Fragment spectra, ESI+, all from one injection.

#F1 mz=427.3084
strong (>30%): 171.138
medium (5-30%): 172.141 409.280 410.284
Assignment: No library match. Tentative formulas, best first: C22H43N4O2S+ 0.11. tR 4.9 min.

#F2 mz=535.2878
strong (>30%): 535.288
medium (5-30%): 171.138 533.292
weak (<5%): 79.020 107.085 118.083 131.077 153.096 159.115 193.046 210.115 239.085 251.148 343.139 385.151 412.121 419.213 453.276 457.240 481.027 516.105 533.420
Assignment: Ion formula probably C27H44NaO9+. tR 4.9 min.

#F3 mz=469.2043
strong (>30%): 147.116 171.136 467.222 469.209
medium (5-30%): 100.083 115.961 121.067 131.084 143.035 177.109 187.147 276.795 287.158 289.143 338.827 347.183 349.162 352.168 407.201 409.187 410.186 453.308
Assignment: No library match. No formula scored well. Small ions: 147.116 C11H15+. tR 4.9 min.

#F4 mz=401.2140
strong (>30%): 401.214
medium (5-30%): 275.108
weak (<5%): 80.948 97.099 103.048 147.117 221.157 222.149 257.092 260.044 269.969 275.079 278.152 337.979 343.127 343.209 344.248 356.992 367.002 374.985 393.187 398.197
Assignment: C18H34NaO8+; most likely C18H34O8 as [M+Na]+. No structure assigned. Class: Carboxylic acids and derivatives. This scan alone may not settle the call. tR 4.9 min.
Structure candidates for C18H34O8 [M+Na]+, most likely first: CCCCCCCC(=O)OCCOCCOCCOCCOCC(=O)O (44%) | CCCCC(CC)C(=O)OCCOCCOCCOCCOCC(=O)O (23%) | not listed (33%)
Annotated peaks: m/z 401.214 C18H34NaO8+ precursor | m/z 275.108 C10H20NaO7+ | m/z 147.117 C11H15+

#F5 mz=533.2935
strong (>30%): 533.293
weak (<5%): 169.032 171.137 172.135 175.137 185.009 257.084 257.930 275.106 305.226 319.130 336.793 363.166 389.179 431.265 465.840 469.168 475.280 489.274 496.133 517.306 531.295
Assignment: Ion formula probably C24H46NaO11+. This scan alone may not settle the call. tR 4.9 min.

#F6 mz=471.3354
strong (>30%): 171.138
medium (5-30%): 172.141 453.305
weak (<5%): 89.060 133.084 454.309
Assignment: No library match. Tentative formulas, best first: C24H47N4O3S+ 0.08. tR 4.9 min.

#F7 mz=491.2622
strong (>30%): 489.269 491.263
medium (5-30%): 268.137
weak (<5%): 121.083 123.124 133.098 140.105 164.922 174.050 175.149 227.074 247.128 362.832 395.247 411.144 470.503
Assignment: Ion formula probably C25H40NaO8+. This scan alone may not settle the call. tR 4.9 min.

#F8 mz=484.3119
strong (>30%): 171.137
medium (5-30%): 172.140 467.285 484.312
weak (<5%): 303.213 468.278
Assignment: Ion formula probably C22H46NO10+. This ion alone may not settle the call. tR 4.9 min.
Annotated peaks: m/z 484.312 C22H46NO10+ precursor | m/z 467.285 C22H43O10+ loss of NH3 | m/z 171.137 C10H19O2+

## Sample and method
Sample origin: Homo sapiens
Instrument: maXis impact HD
Study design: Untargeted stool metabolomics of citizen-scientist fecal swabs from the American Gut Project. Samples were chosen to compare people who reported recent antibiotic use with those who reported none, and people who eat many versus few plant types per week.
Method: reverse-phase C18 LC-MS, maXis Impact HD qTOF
Material: stool (fecal swab)
Extract: 90% ethanol-water
Title: American Gut Phase 1 - Metabolomics
Accession: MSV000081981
